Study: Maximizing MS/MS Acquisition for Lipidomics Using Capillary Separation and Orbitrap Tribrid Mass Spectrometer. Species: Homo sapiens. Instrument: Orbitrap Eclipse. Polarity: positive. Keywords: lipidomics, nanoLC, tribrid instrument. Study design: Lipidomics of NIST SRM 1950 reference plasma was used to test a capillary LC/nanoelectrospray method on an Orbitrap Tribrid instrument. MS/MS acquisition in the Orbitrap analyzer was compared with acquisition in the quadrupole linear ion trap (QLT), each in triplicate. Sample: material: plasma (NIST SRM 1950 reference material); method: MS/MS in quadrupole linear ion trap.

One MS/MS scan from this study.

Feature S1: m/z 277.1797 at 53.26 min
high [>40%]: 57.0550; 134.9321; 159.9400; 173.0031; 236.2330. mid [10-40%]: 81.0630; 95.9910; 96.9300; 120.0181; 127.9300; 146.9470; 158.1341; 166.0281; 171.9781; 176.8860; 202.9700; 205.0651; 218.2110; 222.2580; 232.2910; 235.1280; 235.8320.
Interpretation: Ion formula probably C17H25O3+. Some main peaks are unassigned, so the spectrum may be mixed.
